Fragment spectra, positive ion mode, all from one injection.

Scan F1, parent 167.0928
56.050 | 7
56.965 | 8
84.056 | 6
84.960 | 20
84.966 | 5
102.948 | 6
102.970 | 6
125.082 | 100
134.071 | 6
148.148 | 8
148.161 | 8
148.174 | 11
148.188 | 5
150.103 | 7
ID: Ion formula probably C7H11N4O+. This spectrum alone may not be enough to confirm it. Estimated probability 0.68. Retention time: 14.8 min.
Structure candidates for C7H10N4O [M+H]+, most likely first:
  6% CC(=O)Nc1nc(C)nc(C)n1 (in silico)
  5% CC(=O)Nc1nnc(C)c(C)n1 (in silico)
  89% something else
Peak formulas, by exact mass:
  56.050 C3H6N+
  84.056 C3H6N3+
  125.082 C5H9N4+

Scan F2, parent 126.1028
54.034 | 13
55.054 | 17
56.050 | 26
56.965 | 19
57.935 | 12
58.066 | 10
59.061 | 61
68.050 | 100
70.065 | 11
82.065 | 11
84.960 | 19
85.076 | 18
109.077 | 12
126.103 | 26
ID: Likely formula C6H11N3 ([M+H]+, ion C6H12N3+). Estimated probability 0.89. Retention time: 14.8 min.
Peak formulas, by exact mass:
  54.034 C3H4N+
  55.054 C4H7+
  56.050 C3H6N+
  58.066 C3H8N+
  59.061 C2H7N2+
  68.050 C4H6N+
  70.065 C4H8N+
  82.065 C5H8N+
  85.076 C4H9N2+
  109.077 C6H9N2+
  126.103 precursor

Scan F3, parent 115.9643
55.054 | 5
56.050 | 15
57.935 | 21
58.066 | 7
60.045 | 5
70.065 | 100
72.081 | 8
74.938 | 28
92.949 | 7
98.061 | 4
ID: No confident match or formula. Retention time: 15.0 min.

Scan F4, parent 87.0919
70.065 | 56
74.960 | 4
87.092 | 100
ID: The ion is C4H11N2+. A better scan would help confirm this. Estimated probability 0.96. Retention time: 15.0 min.
Structure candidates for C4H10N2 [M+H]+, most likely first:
  8% 2-methylcyclopropane-1,1-diamine, CC1CC1(N)N
  3% but-3-ene-2,2-diamine, C=CC(C)(N)N
  89% something else
Peak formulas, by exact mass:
  70.065 C4H8N+
  87.092 precursor

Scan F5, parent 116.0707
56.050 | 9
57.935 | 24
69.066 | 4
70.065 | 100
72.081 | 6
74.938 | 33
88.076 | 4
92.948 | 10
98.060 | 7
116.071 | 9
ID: [M+H]+ of C5H9NO2; probably Proline, O=C(O)C1CCCN1 or a near isomer. Class: Carboxylic acids and derivatives. Estimated probability 0.75. Retention time: 15.1 min.
Structure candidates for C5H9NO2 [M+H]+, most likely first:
  38% Proline, O=C(O)C1CCCN1
  3% 2-(prop-1-enylamino)acetic acid, CC=CNCC(=O)O
  59% something else
Peak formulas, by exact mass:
  56.050 C3H6N+
  70.065 C4H8N+
  72.081 C4H10N+
  88.076 C4H10NO+
  98.060 C5H8NO+
  116.071 precursor

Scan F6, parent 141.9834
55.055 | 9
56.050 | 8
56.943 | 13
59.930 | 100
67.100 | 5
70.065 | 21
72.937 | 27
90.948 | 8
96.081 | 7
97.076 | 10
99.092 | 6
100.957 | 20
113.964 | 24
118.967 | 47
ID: Reads as inorganic or metal-containing ion. Estimated probability 0.80. Retention time: 15.5 min.

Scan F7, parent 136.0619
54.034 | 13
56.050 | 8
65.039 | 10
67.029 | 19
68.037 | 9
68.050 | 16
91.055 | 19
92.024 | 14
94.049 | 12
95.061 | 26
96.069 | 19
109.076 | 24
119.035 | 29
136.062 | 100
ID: The ion is C5H6N5+. A better scan would help confirm this. Retention time: 15.5 min.

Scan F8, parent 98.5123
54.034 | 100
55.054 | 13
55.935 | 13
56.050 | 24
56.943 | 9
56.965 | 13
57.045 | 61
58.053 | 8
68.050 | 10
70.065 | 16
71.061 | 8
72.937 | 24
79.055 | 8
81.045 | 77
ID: Not annotated. Retention time: 16.1 min.

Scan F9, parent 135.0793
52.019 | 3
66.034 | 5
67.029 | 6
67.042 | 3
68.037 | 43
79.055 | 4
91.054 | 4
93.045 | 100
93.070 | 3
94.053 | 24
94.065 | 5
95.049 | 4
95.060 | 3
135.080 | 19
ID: Small ions: 94.065 C6H8N+, 93.045 C5H5N2+, 67.029 C3H3N2+. Retention time: 16.2 min.

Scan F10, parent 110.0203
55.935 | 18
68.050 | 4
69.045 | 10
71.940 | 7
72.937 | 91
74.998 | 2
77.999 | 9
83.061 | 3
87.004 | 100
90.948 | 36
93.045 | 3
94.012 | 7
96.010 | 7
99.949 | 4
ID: Reads as inorganic or metal-containing ion. Estimated probability 0.80. Retention time: 16.2 min.

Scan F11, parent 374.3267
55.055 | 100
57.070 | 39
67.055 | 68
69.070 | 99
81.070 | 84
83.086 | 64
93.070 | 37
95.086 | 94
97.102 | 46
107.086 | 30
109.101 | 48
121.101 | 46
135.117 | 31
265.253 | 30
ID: Probably MG 18:1, C21H40O4, as [M+NH4]+. Estimated probability 0.76. Retention time: 16.3 min.
Peak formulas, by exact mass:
  55.055 C4H7+
  57.070 C4H9+
  67.055 C5H7+
  69.070 C5H9+
  81.070 C6H9+
  83.086 C6H11+
  93.070 C7H9+
  95.086 C7H11+
  97.102 C7H13+
  107.086 C8H11+
  109.101 C8H13+
  121.101 C9H13+
  135.117 C10H15+
  265.253 C18H33O+

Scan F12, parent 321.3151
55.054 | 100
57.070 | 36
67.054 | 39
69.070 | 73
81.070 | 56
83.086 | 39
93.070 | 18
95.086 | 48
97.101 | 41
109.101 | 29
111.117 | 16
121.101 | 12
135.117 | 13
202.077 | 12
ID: Likely formula C22H42O2 ([M+H-H2O]+, ion C22H41O+). Class: Fatty Acyls. Estimated probability 0.84. Retention time: 16.3 min.
Peak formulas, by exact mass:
  55.054 C4H7+
  57.070 C4H9+
  67.054 C5H7+
  69.070 C5H9+
  81.070 C6H9+
  83.086 C6H11+
  93.070 C7H9+
  95.086 C7H11+
  97.101 C7H13+
  109.101 C8H13+
  111.117 C8H15+
  121.101 C9H13+
  135.117 C10H15+

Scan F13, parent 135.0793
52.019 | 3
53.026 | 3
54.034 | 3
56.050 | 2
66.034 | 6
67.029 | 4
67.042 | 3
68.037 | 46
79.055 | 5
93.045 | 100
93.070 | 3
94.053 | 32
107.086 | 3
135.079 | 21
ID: Small ions: 93.045 C5H5N2+, 66.034 C4H4N+. Retention time: 17.4 min.

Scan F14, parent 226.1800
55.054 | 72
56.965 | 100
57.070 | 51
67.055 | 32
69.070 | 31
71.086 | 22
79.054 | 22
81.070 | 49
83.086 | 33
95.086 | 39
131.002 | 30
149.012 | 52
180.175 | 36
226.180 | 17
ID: The ion is C13H24NO2+. Estimated probability 1.00. Retention time: 17.6 min.
Peak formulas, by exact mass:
  55.054 C4H7+
  57.070 C4H9+
  67.055 C5H7+
  69.070 C5H9+
  71.086 C5H11+
  79.054 C6H7+
  81.070 C6H9+
  83.086 C6H11+
  95.086 C7H11+
  180.175 C12H22N+
  226.180 precursor

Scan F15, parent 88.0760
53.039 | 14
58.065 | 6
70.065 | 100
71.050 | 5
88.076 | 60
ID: Likely formula C4H9NO ([M+H]+, ion C4H10NO+). Estimated probability 0.79. Retention time: 18.0 min.
Structure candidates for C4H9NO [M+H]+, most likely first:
  4% 2-methylazetidin-2-ol, CC1(O)CCN1
  4% 3-aminobut-3-en-2-ol, C=C(N)C(C)O
  3% 1-imino-2-methylpropan-2-ol, CC(C)(O)C=N
  89% something else
Peak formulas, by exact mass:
  53.039 C4H5+
  58.065 C3H8N+
  70.065 C4H8N+
  71.050 C4H7O+
  88.076 precursor

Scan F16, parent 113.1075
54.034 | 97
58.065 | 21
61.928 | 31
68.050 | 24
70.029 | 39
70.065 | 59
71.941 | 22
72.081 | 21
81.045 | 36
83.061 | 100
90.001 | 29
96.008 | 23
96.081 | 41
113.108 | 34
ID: Likely formula C6H12N2 ([M+H]+, ion C6H13N2+). Estimated probability 0.87. Retention time: 18.1 min.
Peak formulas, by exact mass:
  54.034 C3H4N+
  58.065 C3H8N+
  68.050 C4H6N+
  70.065 C4H8N+
  72.081 C4H10N+
  83.061 C4H7N2+
  96.081 C6H10N+
  113.108 precursor

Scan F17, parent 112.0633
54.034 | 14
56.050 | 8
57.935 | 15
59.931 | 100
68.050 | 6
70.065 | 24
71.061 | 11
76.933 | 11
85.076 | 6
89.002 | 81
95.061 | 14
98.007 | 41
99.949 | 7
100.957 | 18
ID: Small ions: 95.061 C5H7N2+, 71.061 C3H7N2+, 70.065 C4H8N+, 68.050 C4H6N+, 56.050 C3H6N+, 54.034 C3H4N+. Commonly read as 70.065 (proline immonium), though other structures fit. Retention time: 18.1 min.

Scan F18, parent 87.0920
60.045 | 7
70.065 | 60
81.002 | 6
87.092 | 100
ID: Likely formula C4H10N2 ([M+H]+, ion C4H11N2+). Estimated probability 0.74. Retention time: 18.4 min.
Structure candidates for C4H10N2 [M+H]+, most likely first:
  24% 3-iminobutan-2-amine, CC(=N)C(C)N
  4% but-3-ene-2,2-diamine, C=CC(C)(N)N
  4% 2-methylcyclopropane-1,1-diamine, CC1CC1(N)N
  68% something else
Peak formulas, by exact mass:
  70.065 C4H8N+
  87.092 precursor

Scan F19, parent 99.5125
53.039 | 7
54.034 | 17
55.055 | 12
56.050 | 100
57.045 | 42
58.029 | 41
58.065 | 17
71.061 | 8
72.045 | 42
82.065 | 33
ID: Unassigned. Retention time: 18.5 min.

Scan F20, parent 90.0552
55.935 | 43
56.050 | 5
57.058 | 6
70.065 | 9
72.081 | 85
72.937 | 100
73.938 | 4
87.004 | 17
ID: Ion formula probably C3H8NO2+. Much of the strong signal is not assigned to this ion. Retention time: 18.8 min.

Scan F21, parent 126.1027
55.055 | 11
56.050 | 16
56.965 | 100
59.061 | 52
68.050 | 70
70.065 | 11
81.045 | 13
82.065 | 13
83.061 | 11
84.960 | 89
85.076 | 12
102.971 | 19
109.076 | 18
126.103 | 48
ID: The ion is C6H12N3+. Estimated probability 0.96. Retention time: 18.9 min.
Peak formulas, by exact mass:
  55.055 C4H7+
  56.050 C3H6N+
  59.061 C2H7N2+
  68.050 C4H6N+
  70.065 C4H8N+
  81.045 C4H5N2+
  82.065 C5H8N+
  83.061 C4H7N2+
  85.076 C4H9N2+
  109.076 C6H9N2+
  126.103 precursor

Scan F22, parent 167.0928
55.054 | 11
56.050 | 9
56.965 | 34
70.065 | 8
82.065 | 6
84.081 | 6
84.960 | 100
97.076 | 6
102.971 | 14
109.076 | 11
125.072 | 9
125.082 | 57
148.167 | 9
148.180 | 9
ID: Ion formula probably C7H11N4O+. This spectrum alone may not be enough to confirm it. Much of the strong signal is not assigned to this ion. Retention time: 18.9 min.

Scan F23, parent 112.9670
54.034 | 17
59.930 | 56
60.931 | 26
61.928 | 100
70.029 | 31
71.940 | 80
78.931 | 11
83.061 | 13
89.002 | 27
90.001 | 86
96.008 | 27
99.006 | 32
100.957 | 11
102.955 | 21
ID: Reads as inorganic or metal-containing ion. Estimated probability 0.80. Retention time: 19.2 min.

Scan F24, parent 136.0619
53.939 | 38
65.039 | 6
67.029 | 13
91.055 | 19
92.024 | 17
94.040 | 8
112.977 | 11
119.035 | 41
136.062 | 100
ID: Precursor loses NH3 to 119.035. Small ions: 94.040 C4H4N3+, 92.024 C4H2N3+, 91.055 C7H7+, 67.029 C3H3N2+, 65.039 C5H5+. Commonly read as 91.055 (benzyl or tropylium), though other structures fit. Retention time: 19.3 min.

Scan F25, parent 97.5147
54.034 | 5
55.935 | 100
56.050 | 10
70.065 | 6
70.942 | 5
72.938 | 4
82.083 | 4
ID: Not annotated. Retention time: 19.6 min.

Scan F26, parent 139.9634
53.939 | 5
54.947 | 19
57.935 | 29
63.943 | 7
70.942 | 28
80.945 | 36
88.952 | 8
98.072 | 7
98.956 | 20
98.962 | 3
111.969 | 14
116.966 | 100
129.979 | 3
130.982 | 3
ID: Reads as inorganic or metal-containing ion. Estimated probability 0.80. Retention time: 19.7 min.

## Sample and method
Mass spectrometer: Orbitrap Fusion Lumos
Preparation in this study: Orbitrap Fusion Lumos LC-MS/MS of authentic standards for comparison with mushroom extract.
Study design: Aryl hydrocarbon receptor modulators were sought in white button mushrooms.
Run details: run type: standard; material: 2-mercaptobenzothiazole
Project: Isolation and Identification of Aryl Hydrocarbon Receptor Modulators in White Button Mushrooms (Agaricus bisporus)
